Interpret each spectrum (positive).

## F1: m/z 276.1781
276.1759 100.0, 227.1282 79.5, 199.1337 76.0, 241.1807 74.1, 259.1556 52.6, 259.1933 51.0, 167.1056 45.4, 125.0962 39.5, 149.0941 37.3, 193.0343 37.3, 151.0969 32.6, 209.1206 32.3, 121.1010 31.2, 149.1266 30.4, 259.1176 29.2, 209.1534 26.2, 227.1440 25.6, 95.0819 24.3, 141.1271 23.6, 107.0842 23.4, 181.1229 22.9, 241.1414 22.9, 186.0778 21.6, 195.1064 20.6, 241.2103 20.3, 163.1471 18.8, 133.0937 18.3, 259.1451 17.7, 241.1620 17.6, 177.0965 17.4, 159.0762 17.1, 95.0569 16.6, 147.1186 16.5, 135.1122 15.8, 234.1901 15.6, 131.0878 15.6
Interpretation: Precursor loses H2O + NH3 to 241.1414. Fragments with one fitting formula: 121.1010 C9H13+. RT = 0.5 min

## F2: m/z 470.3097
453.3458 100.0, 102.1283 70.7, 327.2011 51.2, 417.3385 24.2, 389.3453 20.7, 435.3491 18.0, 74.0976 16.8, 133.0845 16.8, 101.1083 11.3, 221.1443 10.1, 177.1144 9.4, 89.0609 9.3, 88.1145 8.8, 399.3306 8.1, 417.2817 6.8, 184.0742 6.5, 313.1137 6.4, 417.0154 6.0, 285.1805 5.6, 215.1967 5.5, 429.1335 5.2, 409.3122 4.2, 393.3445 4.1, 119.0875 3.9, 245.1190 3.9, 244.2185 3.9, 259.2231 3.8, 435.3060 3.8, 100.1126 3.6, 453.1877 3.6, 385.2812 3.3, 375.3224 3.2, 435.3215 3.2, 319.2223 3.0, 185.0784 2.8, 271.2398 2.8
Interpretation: Fragments with one fitting formula: 102.1283 C6H16N+, 101.1083 C5H13N2+. RT = 0.8 min

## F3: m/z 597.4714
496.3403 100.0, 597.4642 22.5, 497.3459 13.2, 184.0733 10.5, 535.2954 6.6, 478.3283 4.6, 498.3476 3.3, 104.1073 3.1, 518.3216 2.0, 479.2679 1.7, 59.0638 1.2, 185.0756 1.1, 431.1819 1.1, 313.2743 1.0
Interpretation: Tentative composition C30H65N2O9+. This ion alone may not settle the call. RT = 1.5 min

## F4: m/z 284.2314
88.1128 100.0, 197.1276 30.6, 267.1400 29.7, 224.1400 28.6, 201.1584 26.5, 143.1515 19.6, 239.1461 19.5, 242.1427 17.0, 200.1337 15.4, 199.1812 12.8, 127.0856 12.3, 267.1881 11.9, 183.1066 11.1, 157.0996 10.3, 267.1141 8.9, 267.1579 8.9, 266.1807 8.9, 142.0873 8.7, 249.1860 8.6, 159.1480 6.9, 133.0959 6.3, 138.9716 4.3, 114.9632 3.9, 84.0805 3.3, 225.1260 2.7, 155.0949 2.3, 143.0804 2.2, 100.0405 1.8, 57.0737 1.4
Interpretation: Fragments with one fitting formula: 88.1128 C5H14N+. RT = 2.8 min

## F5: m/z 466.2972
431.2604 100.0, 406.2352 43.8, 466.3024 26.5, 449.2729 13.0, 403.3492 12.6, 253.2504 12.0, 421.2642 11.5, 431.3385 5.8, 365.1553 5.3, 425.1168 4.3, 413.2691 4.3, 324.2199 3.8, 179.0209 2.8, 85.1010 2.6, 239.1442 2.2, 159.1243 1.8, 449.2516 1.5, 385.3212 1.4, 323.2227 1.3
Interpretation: Precursor loses NH3 to 449.2729, H2O + NH3 to 431.2604. RT = 3.2 min

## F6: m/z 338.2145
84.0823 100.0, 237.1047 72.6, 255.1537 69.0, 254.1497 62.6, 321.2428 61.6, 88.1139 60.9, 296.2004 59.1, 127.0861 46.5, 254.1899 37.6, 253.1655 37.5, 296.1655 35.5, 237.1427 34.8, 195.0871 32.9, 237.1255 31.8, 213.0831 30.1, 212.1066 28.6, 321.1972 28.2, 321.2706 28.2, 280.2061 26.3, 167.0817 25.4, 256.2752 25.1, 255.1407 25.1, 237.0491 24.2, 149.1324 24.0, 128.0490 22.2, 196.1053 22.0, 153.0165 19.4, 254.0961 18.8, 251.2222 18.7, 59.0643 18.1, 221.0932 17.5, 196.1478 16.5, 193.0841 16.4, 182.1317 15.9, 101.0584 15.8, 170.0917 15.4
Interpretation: Fragments with one fitting formula: 149.1324 C11H17+, 128.0490 C9H6N+. RT = 3.7 min

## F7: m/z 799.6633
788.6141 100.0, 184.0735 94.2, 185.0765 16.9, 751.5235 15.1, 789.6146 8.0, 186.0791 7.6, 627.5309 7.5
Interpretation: Ion formula C46H92N2O6P+; adduct and structure open. RT = 7.2 min

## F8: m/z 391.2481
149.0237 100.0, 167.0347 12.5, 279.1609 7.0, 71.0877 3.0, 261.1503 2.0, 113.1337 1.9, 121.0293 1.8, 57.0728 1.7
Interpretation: Formula candidates: C23H35O5+, score 0.84. If right, neutral C23H34O5, [M+H]+. Under C23H35O5+: peaks explained: 279.1609 C16H23O4+, 167.0347 C8H7O4+, 149.0237 C8H5O3+. RT = 8.8 min

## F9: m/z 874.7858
874.7739 100.0, 102.1278 14.3, 787.6061 4.2, 601.5223 2.3 [C39H69O4+], 577.5366 1.4, 74.0983 1.2, 88.1127 1.1, 575.4999 1.0, 857.7932 0.9, 871.9409 0.7, 590.4855 0.7, 871.6820 0.7, 571.4708 0.7, 184.0761 0.6 [C12H10NO+], 100.1124 0.6, 618.4965 0.6, 573.4786 0.6, 618.5206 0.5, 857.6959 0.5, 580.5365 0.5
Interpretation: Tentative composition C55H104NO6+. RT = 9.7 min

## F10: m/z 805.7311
805.7314 100.0 [C51H97O6+ precursor], 523.4713 72.9 [C33H63O4+], 549.4882 54.7 [C35H65O4+], 577.5264 40.6, 551.5049 23.5 [C35H67O4+], 521.4566 5.5 [C33H61O4+], 605.5607 3.4, 550.4844 3.2, 137.1348 2.0, 265.2451 1.7, 184.0737 0.9
Interpretation: Tentative composition C51H97O6+. RT = 10.3 min

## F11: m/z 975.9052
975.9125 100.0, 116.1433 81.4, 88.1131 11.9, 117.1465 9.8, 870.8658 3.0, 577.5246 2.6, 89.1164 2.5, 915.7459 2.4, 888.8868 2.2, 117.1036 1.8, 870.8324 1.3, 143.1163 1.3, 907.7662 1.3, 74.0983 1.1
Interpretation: Fragments with one fitting formula: 116.1433 C7H18N+, 88.1131 C5H14N+. RT = 10.6 min

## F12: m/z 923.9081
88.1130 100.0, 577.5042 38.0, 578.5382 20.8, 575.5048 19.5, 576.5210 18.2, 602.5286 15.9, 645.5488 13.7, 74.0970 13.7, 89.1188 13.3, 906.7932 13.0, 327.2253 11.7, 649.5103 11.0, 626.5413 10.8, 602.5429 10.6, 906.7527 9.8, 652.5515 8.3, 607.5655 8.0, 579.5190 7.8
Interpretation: Fragments with one fitting formula: 88.1130 C5H14N+, 74.0970 C4H12N+. RT = 10.8 min

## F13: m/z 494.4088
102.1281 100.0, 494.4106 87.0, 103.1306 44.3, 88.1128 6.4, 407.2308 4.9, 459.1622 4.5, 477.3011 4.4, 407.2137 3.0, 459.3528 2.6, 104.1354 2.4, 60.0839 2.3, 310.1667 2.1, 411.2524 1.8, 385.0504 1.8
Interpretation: Fragments with one fitting formula: 102.1281 C6H16N+, 88.1128 C5H14N+. RT = 11.3 min

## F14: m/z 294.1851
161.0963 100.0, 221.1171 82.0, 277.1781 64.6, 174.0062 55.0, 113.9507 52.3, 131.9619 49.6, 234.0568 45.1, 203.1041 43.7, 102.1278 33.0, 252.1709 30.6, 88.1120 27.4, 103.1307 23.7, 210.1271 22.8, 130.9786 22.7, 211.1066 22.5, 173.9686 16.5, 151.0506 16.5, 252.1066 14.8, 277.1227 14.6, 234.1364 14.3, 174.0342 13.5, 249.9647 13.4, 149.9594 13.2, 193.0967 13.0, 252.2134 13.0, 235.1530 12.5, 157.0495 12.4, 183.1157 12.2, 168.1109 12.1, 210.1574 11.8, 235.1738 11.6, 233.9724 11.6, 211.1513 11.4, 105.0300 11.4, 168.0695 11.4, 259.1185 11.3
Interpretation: Fragments with one fitting formula: 102.1278 C6H16N+, 88.1120 C5H14N+. RT = 11.7 min

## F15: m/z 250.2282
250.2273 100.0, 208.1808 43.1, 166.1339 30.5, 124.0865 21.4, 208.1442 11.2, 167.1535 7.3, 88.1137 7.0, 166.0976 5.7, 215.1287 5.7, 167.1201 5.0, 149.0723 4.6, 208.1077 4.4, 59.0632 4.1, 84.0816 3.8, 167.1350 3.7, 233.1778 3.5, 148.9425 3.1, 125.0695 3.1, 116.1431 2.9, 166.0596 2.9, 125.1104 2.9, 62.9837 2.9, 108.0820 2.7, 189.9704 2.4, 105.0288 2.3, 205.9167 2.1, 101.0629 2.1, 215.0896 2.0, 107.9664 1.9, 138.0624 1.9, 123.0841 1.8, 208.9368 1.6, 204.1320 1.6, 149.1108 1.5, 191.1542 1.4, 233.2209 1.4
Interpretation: Formula candidates: C15H28N3+, score 0.20. Precursor loses C3H6 to 208.1808. Fragments with one fitting formula: 166.1339 C9H16N3+, 124.0865 C6H10N3+, 116.1431 C7H18N+, 84.0816 C5H10N+. RT = 12.3 min

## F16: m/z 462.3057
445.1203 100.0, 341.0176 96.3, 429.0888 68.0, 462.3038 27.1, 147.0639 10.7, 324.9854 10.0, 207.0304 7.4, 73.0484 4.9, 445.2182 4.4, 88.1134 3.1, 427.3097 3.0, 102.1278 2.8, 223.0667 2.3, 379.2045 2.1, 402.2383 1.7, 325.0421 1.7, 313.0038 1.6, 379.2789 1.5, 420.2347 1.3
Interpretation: Reads as siloxane background ion. RT = 13.0 min

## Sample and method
Source: Homo sapiens
Study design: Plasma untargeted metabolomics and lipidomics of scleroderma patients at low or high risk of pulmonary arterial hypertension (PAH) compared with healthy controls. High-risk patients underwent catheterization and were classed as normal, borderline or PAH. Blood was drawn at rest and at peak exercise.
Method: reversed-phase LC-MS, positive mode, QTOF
Treatment: rest
Clinical group: healthy control
Material: plasma
Title: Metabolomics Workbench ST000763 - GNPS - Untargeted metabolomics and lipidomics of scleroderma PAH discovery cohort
